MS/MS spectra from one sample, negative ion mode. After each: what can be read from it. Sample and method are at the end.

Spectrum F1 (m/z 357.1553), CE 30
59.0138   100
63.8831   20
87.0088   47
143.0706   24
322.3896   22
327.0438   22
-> Composition C17H25O8-; not identified further. A better scan would help confirm this. (p = 0.95) The spectrum may be mixed. Elutes at 210 s.
Assigned peaks: 143.0706 = C7H11O3- | 87.0088 = C3H3O3- | 59.0138 = C2H3O2-

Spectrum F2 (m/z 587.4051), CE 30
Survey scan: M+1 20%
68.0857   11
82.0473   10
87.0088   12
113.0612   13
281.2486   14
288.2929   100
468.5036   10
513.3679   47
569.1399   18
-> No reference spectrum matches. No formula scored well. Elutes at 211 s.

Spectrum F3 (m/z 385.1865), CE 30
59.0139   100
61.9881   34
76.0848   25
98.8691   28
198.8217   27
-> Composition C19H29O8-; not identified further. A better scan would help confirm this. The spectrum may be mixed. Elutes at 211 s.

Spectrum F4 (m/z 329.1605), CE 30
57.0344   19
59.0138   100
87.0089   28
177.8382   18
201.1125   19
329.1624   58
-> Ion formula probably C16H25O7-. (p = 0.85) The spectrum may be mixed. Elutes at 211 s.
Assigned peaks: 329.1624 = C16H25O7- (precursor) | 201.1125 = C10H17O4- | 87.0089 = C3H3O3- | 59.0138 = C2H3O2- | 57.0344 = C3H5O-

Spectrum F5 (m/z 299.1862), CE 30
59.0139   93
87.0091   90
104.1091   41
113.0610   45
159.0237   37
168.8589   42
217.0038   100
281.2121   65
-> Ion formula probably C16H27O5-. The spectrum may be mixed. Elutes at 210 s.

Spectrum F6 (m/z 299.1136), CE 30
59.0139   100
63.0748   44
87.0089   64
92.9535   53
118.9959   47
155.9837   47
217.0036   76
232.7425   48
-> Composition C14H19O7-; not identified further. A better scan would help confirm this. The spectrum may be mixed. Elutes at 212 s.

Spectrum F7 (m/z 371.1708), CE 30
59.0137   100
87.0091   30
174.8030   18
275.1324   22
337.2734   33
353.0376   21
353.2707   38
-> Ion formula probably C18H27O8-. A better scan would help confirm this. The spectrum may be mixed. Elutes at 210 s.

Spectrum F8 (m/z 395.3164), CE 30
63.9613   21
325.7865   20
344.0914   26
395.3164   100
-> Composition C24H43O4-; not identified further. A better scan would help confirm this. The spectrum may be mixed. Elutes at 212 s.

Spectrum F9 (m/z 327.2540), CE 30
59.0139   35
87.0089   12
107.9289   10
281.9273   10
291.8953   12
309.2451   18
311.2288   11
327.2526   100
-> Composition C19H35O4-; not identified further. The spectrum may be mixed. Elutes at 211 s.

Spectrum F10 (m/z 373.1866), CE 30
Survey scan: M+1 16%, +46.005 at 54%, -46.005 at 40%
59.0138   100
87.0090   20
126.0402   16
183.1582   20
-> Ion formula probably C18H29O8-. (p = 0.90). Elutes at 210 s.
Assigned peaks: 87.0090 = C3H3O3- | 59.0138 = C2H3O2-

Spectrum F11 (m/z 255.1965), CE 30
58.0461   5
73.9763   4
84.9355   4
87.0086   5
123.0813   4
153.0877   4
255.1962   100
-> Composition C15H27O3-; not identified further. A better scan would help confirm this. The spectrum may be mixed. Elutes at 210 s.

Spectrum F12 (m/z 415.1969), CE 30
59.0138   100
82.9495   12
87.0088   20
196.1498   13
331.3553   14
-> Ion formula probably C20H31O9-. (p = 0.72) The spectrum may be mixed. Elutes at 210 s.
Assigned peaks: 87.0088 = C3H3O3- | 59.0138 = C2H3O2-

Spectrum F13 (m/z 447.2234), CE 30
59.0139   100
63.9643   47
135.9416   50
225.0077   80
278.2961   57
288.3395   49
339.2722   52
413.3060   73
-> Ion formula probably C21H35O10-. A better scan would help confirm this. Some main peaks are unassigned, so the spectrum may be mixed. The spectrum may be mixed. Elutes at 212 s.

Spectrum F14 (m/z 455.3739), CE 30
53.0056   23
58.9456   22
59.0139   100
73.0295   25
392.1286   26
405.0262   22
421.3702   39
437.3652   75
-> Composition C27H51O5-; not identified further. The spectrum may be mixed. Elutes at 212 s.

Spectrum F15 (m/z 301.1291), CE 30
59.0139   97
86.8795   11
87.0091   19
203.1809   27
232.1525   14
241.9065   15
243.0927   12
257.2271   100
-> Composition C14H21O7-; not identified further. A better scan would help confirm this. The spectrum may be mixed. Elutes at 210 s.

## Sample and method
Organism or sample type: Caenorhabditis elegans
Instrument: Thermo Orbitrap ID-X Tribrid
Time: day 1 adult
Material: whole worms (day 1 adults)
Method: negative mode lipidomics, C18
Genotype: wild type
Medium: NGM plates with OP50, 51 mM NaCl
Sample: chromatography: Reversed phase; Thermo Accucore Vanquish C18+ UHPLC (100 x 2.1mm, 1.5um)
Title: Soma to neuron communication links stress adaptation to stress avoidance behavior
